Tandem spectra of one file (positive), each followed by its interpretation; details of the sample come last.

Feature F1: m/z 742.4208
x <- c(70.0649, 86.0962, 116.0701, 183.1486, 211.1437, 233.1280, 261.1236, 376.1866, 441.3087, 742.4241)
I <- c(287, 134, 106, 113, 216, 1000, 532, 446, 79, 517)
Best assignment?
Small ions: 116.0701 C5H10NO2+, 86.0962 C5H12N+, 70.0649 C4H8N+. No confident formula. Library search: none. tR 420 s.

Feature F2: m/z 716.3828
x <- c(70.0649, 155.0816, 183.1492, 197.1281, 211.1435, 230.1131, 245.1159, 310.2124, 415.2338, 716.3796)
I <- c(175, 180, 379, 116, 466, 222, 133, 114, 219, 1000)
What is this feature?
Small ions: 70.0649 C4H8N+. No confident formula. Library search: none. tR 420 s.

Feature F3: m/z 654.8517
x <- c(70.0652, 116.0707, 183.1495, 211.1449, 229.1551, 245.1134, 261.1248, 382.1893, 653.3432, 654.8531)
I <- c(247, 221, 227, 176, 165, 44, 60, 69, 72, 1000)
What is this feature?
Small ions: 116.0707 C5H10NO2+, 70.0652 C4H8N+. No confident formula. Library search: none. tR 425 s.

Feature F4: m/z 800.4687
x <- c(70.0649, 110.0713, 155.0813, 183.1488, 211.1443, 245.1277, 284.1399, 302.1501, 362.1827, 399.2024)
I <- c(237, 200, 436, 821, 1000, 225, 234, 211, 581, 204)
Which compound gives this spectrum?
Small ions: 70.0649 C4H8N+. No confident formula. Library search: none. tR 413 s.

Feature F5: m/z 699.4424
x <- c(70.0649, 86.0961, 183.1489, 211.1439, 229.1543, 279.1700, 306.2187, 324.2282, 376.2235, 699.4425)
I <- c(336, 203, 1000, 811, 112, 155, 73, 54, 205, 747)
label <- c("C4H8N+", "C5H12N+", NA, "C11H19N2O2+", "C11H21N2O3+", "C15H23N2O3+", NA, "C17H30N3O3+", NA, "C37H59N6O7+ (precursor)")
Identity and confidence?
Ion C37H59N6O7+, likely [M+H]+ of C37H58N6O7; structure open. (p = 0.76). tR 449 s.

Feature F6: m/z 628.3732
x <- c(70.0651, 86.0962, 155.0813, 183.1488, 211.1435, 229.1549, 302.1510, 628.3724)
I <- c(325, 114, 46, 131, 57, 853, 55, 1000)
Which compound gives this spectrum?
Small ions: 86.0962 C5H12N+, 70.0651 C4H8N+. No confident formula. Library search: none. tR 409 s.

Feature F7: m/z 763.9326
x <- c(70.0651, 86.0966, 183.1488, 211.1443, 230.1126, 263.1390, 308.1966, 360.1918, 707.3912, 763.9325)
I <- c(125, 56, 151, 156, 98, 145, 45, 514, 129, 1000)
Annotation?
Small ions: 86.0966 C5H12N+, 70.0651 C4H8N+. No confident formula. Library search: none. tR 440 s.

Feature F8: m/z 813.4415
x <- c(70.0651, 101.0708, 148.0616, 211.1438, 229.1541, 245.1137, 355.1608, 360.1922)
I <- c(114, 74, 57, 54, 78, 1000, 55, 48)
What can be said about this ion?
Small ions: 101.0708 C4H9N2O+, 70.0651 C4H8N+. No confident formula. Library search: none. tR 427 s.

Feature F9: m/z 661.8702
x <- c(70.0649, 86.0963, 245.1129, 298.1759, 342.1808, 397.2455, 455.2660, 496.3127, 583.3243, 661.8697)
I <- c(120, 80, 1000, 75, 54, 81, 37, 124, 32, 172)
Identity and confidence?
Small ions: 86.0963 C5H12N+, 70.0649 C4H8N+. No confident formula. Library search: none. tR 405 s.

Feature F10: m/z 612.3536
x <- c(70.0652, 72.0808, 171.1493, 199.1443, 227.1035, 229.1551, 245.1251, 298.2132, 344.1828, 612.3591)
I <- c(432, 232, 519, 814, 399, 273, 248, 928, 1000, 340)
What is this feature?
Small ions: 72.0808 C4H10N+, 70.0652 C4H8N+. No confident formula. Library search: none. tR 424 s.

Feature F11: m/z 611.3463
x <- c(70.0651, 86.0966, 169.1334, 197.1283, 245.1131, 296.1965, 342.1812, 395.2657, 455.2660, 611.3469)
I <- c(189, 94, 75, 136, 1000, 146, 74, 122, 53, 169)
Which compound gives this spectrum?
Small ions: 86.0966 C5H12N+, 70.0651 C4H8N+. No confident formula. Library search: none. tR 410 s.

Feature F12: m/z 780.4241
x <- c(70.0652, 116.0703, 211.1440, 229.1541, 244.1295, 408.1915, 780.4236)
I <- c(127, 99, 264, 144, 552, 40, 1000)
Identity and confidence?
Small ions: 116.0703 C5H10NO2+, 70.0652 C4H8N+. No confident formula. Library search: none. tR 422 s.

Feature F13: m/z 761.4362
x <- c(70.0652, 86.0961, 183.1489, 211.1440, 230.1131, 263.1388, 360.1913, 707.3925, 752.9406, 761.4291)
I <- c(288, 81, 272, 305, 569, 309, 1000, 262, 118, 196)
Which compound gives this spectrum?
Small ions: 86.0961 C5H12N+, 70.0652 C4H8N+. No confident formula. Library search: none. tR 439 s.

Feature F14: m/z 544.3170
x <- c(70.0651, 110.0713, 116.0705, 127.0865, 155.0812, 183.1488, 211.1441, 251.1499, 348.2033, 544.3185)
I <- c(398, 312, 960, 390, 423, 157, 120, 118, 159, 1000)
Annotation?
Small ions: 116.0705 C5H10NO2+, 70.0651 C4H8N+. No confident formula. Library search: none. tR 428 s.

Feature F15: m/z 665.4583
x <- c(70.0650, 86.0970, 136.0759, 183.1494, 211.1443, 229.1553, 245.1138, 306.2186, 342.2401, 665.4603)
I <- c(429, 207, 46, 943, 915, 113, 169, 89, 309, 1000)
label <- c("C4H8N+", "C5H12N+", "C8H10NO+", NA, "C11H19N2O2+", "C11H21N2O3+", NA, NA, NA, "C34H61N6O7+ (precursor)")
What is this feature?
Tentative composition C34H61N6O7+. (p = 0.82). tR 434 s.

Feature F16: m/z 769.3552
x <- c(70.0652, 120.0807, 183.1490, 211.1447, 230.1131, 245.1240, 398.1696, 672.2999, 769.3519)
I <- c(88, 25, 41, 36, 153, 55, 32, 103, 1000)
label <- c("C4H8N+", "C8H10N+", NA, NA, NA, NA, NA, NA, "C39H50N6NaO9+ (precursor)")
What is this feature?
Ion C39H50N6NaO9+, likely [M+Na]+ of C39H50N6O9; structure open. This ion alone may not settle the call. (p = 0.87). tR 417 s.

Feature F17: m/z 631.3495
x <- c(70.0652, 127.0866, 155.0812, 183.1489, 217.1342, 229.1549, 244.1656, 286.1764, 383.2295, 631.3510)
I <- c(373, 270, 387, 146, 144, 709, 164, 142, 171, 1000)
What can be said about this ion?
Small ions: 70.0652 C4H8N+. No confident formula. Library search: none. tR 403 s.

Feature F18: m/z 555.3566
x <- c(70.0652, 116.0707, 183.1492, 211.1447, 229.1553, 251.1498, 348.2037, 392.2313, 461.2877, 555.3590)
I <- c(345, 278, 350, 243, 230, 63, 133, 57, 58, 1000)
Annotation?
Small ions: 116.0707 C5H10NO2+, 70.0652 C4H8N+. No confident formula. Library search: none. tR 442 s.

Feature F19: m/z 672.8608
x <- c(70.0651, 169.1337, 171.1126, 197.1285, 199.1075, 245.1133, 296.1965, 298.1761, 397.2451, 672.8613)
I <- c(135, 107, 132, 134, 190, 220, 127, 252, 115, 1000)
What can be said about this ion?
Small ions: 70.0651 C4H8N+. No confident formula. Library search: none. tR 411 s.

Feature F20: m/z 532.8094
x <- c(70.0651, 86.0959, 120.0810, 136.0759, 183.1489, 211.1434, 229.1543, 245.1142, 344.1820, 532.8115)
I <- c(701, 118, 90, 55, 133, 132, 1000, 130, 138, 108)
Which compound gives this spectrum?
Small ions: 120.0810 C8H10N+, 86.0959 C5H12N+, 70.0651 C4H8N+. No confident formula. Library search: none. tR 410 s.

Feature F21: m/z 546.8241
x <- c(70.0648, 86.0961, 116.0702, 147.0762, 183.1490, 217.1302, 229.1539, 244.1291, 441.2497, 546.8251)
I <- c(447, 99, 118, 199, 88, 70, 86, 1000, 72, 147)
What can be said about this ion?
Small ions: 116.0702 C5H10NO2+, 86.0961 C5H12N+, 70.0648 C4H8N+. No confident formula. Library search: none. tR 407 s.

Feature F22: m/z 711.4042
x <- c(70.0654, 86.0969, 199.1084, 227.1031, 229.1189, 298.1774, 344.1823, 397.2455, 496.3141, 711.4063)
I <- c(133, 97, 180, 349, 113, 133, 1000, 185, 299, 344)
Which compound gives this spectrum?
Small ions: 86.0969 C5H12N+, 70.0654 C4H8N+. No confident formula. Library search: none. tR 432 s.

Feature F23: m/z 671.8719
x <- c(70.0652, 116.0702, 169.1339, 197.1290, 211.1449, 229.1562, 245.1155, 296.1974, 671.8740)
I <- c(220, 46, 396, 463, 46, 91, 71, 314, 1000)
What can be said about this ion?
Small ions: 116.0702 C5H10NO2+, 70.0652 C4H8N+. No confident formula. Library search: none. tR 435 s.

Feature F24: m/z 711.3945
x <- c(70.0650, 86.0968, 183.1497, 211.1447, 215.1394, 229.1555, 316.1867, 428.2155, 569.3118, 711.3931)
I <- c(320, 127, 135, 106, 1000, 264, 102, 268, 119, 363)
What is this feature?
Small ions: 86.0968 C5H12N+, 70.0650 C4H8N+. No confident formula. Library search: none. tR 403 s.

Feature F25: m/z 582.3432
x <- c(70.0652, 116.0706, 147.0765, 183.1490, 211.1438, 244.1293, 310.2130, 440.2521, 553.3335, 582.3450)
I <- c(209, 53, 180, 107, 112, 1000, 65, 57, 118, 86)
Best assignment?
Small ions: 116.0706 C5H10NO2+, 70.0652 C4H8N+. No confident formula. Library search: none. tR 428 s.

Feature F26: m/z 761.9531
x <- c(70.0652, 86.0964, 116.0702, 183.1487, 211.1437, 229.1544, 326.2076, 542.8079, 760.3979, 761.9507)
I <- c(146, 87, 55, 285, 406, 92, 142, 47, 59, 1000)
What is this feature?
Small ions: 116.0702 C5H10NO2+, 86.0964 C5H12N+, 70.0652 C4H8N+. No confident formula. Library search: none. tR 402 s.

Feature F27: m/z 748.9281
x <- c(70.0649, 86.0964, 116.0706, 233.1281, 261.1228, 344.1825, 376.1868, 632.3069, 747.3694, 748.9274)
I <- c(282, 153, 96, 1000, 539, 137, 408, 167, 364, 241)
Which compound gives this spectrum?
Small ions: 116.0706 C5H10NO2+, 86.0964 C5H12N+, 70.0649 C4H8N+. No confident formula. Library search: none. tR 415 s.

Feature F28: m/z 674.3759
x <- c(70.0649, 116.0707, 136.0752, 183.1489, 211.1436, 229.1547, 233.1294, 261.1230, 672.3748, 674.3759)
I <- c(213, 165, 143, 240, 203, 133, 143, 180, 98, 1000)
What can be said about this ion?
Small ions: 116.0707 C5H10NO2+, 70.0649 C4H8N+. No confident formula. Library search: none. tR 439 s.

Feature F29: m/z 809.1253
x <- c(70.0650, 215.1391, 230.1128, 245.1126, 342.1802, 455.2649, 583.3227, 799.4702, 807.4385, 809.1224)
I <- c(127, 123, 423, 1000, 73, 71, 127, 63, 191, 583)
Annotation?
Small ions: 70.0650 C4H8N+. No confident formula. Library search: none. tR 452 s.

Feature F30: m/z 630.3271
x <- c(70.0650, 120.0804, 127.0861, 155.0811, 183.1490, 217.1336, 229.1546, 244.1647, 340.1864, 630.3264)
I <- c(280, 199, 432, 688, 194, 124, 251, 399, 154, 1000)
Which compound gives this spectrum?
Small ions: 70.0650 C4H8N+. No confident formula. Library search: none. tR 400 s.

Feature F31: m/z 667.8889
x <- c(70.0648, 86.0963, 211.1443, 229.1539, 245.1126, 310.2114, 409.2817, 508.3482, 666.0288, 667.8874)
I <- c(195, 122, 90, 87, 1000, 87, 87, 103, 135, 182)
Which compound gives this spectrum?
Small ions: 86.0963 C5H12N+, 70.0648 C4H8N+. No confident formula. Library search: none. tR 445 s.

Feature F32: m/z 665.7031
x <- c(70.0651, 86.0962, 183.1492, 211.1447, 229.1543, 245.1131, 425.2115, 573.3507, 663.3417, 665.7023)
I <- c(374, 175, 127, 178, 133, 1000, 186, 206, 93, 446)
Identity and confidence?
Small ions: 86.0962 C5H12N+, 70.0651 C4H8N+. No confident formula. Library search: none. tR 447 s.

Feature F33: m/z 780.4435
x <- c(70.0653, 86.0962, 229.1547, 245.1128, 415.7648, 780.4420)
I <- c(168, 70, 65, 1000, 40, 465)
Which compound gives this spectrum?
Small ions: 86.0962 C5H12N+, 70.0653 C4H8N+. No confident formula. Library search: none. tR 440 s.

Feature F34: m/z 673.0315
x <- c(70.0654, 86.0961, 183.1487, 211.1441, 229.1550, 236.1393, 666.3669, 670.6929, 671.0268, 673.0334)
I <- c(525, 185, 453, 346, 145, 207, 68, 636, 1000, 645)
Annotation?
Small ions: 86.0961 C5H12N+, 70.0654 C4H8N+. No confident formula. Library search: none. tR 451 s.

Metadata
Organism: Burkholderia multivorans
Mass spectrometer: impact II
Extract: solid-phase extraction
Treatment: untreated control
Strain: CF2
Medium: LB
Time: 48 h
Project: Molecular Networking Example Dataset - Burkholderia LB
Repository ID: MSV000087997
